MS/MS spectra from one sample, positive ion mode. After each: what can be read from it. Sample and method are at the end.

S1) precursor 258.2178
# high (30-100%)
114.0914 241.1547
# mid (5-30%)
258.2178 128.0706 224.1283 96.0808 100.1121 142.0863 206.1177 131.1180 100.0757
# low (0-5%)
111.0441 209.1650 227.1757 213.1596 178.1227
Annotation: Small ions: 142.0863 C7H12NO2+, 131.1180 C6H15N2O+, 128.0706 C6H10NO2+, 114.0914 C6H12NO+, 100.1121 C6H14N+, 100.0757 C5H10NO+, 96.0808 C6H10N+. Formula: undetermined. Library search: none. Elutes at 91 s.

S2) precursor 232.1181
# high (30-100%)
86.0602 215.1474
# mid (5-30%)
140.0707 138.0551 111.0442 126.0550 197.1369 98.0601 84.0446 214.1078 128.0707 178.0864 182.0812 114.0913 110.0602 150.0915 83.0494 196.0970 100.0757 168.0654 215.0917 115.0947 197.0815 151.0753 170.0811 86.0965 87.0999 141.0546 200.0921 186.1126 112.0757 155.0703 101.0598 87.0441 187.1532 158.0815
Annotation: C10H18NO5+; most likely C10H17NO5 as [M+H]+. No structure assigned. Elutes at 102 s.
Annotated peaks: 83.0494 C5H7O+ | 84.0446 C4H6NO+ | 86.0602 C4H8NO+ | 86.0965 C5H12N+ | 87.0441 C4H7O2+ | 98.0601 C5H8NO+ | 100.0757 C5H10NO+ | 101.0598 C5H9O2+ | 110.0602 C6H8NO+ | 111.0442 C6H7O2+ | 112.0757 C6H10NO+ | 114.0913 C6H12NO+ | 126.0550 C6H8NO2+ | 128.0707 C6H10NO2+ | 138.0551 C7H8NO2+ | 140.0707 C7H10NO2+ | 141.0546 C7H9O3+ | 150.0915 C9H12NO+ | 151.0753 C9H11O2+ | 155.0703 C8H11O3+ | 158.0815 C7H12NO3+ | 168.0654 C8H10NO3+ | 170.0811 C8H12NO3+ | 178.0864 C10H12NO2+ | 182.0812 C9H12NO3+ | 186.1126 C9H16NO3+ | 196.0970 C10H14NO3+ | 197.0815 C10H13O4+ | 200.0921 C9H14NO4+ | 214.1078 C10H16NO4+ | 215.0917 C10H15O5+

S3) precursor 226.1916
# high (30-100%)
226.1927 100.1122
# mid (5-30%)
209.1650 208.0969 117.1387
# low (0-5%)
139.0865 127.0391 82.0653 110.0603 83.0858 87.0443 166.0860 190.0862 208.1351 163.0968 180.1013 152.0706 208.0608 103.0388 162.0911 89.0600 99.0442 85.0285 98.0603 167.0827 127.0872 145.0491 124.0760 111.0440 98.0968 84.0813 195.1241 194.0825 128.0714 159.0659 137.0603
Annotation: C12H24N3O+; most likely C12H23N3O as [M+H]+. No structure assigned. Elutes at 107 s.
Annotated peaks: 82.0653 C5H8N+ | 83.0858 C6H11+ | 98.0603 C5H8NO+ | 100.1122 C6H14N+ | 110.0603 C6H8NO+ | 117.1387 C6H17N2+ | 124.0760 C7H10NO+ | 127.0872 C6H11N2O+ | 139.0865 C7H11N2O+ | 209.1650 C12H21N2O+ | 226.1927 precursor

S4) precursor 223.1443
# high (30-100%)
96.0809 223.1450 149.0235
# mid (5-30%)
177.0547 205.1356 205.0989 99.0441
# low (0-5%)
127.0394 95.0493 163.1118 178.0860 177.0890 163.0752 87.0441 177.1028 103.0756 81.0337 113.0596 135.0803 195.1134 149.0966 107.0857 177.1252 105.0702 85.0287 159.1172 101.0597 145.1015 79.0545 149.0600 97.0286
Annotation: Ion formula C12H19N2O2+; adduct and structure open. A better scan would help confirm this. Elutes at 108 s.
Annotated peaks: 96.0809 C6H10N+ | 99.0441 C5H7O2+ | 223.1450 precursor

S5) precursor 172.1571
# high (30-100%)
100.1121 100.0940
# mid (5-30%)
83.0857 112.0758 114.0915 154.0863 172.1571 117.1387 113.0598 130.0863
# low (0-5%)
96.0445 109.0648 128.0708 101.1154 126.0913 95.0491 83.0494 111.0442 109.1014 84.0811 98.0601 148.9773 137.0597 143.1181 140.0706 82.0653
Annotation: Small ions: 117.1387 C6H17N2+, 114.0915 C6H12NO+, 100.1121 C6H14N+. Formula: undetermined. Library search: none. Elutes at 108 s.

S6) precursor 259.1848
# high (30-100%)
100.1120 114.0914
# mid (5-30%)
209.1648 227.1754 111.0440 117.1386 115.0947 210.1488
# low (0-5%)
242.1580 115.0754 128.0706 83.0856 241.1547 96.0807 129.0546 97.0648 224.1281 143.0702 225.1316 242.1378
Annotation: C12H24N3O3+; most likely C12H23N3O3 as [M+H]+. No structure assigned. What was isolated is the M+1 isotope of that ion. Elutes at 119 s.

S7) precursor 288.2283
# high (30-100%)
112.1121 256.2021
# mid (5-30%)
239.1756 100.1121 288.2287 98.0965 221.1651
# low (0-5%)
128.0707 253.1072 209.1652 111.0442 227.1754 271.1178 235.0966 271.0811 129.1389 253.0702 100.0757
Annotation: Ion formula probably C14H30N3O3+. Elutes at 125 s.
Annotated peaks: 98.0965 C6H12N+ | 100.1121 C6H14N+ | 112.1121 C7H14N+ | 128.0707 C6H10NO2+ | 221.1651 C13H21N2O+ | 239.1756 C13H23N2O2+ | 256.2021 C13H26N3O2+ | 288.2287 precursor

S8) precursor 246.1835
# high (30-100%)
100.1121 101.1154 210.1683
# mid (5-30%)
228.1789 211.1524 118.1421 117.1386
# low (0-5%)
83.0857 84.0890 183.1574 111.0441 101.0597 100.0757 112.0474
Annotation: Small ions: 100.1121 C6H14N+. Formula: undetermined. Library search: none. Elutes at 127 s.

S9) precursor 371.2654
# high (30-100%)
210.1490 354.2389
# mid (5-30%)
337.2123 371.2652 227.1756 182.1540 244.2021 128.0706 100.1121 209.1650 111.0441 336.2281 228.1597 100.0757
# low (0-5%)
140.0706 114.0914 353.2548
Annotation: Likely N'-[6-[(6-amino-6-oxohexanoyl)amino]hexyl]hexanediamide, NC(=O)CCCCC(=O)NCCCCCCNC(=O)CCCCC(N)=O (C18H34N4O4, [M+H]+). Elutes at 127 s.
Candidates for C18H34N4O4 [M+H]+, with the chance of each: N'-[6-[(6-amino-6-oxohexanoyl)amino]hexyl]hexanediamide, NC(=O)CCCCC(=O)NCCCCCCNC(=O)CCCCC(N)=O (76%) | none of these (24%)
Annotated peaks: 100.0757 C5H10NO+ (piece *CCCCC(N)=O) | 100.1121 C6H14N+ | 111.0441 C6H7O2+ | 128.0706 C6H10NO2+ (piece *C(=O)CCCCC(N)=O) | 140.0706 C7H10NO2+ | 182.1540 C11H20NO+ | 209.1650 C12H21N2O+ | 210.1490 C12H20NO2+ | 227.1756 C12H23N2O2+ (piece *CCCCCCNC(=O)CCCCC(N)=O) | 228.1597 C12H22NO3+ | 244.2021 C12H26N3O2+ (piece *NCCCCCCNC(=O)CCCCC(N)=O) | 336.2281 C18H30N3O3+ | 354.2389 C18H32N3O4+ | 371.2652 precursor

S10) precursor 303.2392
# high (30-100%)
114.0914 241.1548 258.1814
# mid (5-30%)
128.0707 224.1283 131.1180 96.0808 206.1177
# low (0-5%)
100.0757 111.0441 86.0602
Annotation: Neutral losses: C2H7N to 258.1814. Formula candidates: C14H31N4O3+, score 0.52. Top candidate: [M+H]+ of C14H30N4O3. Assuming C14H31N4O3+: assigned ions: 258.1814 C12H24N3O3+, 131.1180 C6H15N2O+, 128.0707 C6H10NO2+, 114.0914 C6H12NO+, 111.0441 C6H7O2+, 100.0757 C5H10NO+, 96.0808 C6H10N+. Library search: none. Elutes at 129 s.

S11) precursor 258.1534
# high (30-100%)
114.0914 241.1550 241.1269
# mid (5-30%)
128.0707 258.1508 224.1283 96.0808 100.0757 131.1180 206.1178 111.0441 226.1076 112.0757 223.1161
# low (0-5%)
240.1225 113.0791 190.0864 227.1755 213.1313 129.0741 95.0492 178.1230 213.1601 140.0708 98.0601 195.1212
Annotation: Neutral losses: NH3 to 241.1269. Small ions: 131.1180 C6H15N2O+, 128.0707 C6H10NO2+, 114.0914 C6H12NO+, 112.0757 C6H10NO+, 111.0441 C6H7O2+, 100.0757 C5H10NO+, 96.0808 C6H10N+. Formula: undetermined. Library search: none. Elutes at 137 s.

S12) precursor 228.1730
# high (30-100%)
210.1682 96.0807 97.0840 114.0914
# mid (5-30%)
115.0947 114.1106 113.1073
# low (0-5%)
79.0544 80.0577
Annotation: Small ions: 96.0807 C6H10N+. Formula: undetermined. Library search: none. Elutes at 140 s.

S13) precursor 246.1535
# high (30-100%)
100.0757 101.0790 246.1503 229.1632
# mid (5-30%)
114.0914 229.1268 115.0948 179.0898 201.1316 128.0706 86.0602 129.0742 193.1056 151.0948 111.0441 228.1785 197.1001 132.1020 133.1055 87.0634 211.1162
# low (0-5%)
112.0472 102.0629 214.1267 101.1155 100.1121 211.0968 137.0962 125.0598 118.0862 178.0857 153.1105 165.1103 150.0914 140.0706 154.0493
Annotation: Ion formula probably C11H21N2O4+. What was isolated is the M+1 isotope of that ion. Elutes at 142 s.

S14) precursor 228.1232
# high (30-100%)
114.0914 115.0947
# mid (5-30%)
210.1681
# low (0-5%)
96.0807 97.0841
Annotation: C11H18NO4+; most likely C11H17NO4 as [M+H]+. No structure assigned. Elutes at 154 s.
Annotated peaks: 114.0914 C6H12NO+

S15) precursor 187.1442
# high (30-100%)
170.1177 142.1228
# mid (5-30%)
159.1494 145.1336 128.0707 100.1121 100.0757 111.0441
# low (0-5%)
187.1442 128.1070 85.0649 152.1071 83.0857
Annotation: [M+H]+ of C9H18N2O2; best candidate, uncertain: N'-propylhexanediamide, CCCNC(=O)CCCCC(N)=O. Elutes at 155 s.
Candidates for C9H18N2O2 [M+H]+, with the chance of each: N'-propylhexanediamide, CCCNC(=O)CCCCC(N)=O (56%) | none of these (44%)
Annotated peaks: 100.0757 C5H10NO+ | 100.1121 C6H14N+ | 128.0707 C6H10NO2+ | 142.1228 C8H16NO+ | 145.1336 C7H17N2O+ | 159.1494 C8H19N2O+ | 170.1177 C9H16NO2+ | 187.1442 precursor

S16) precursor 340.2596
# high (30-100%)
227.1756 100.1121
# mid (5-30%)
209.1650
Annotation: Ion formula probably C18H34N3O3+. Elutes at 165 s.
Candidates for C18H33N3O3 [M+H]+, with the chance of each: O=C1CCCCCNC(=O)CCCCC(=O)NCCCCCCN1 (in silico) (11%) | O=C1CCCCCNC(=O)CCCCCNC(=O)CCCCCN1 (9%) | none of these (80%)
Annotated peaks: 100.1121 C6H14N+ | 209.1650 C12H21N2O+ | 227.1756 C12H23N2O2+

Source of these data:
Source given for the study: environmental samples
Acquired on: Q Exactive
Study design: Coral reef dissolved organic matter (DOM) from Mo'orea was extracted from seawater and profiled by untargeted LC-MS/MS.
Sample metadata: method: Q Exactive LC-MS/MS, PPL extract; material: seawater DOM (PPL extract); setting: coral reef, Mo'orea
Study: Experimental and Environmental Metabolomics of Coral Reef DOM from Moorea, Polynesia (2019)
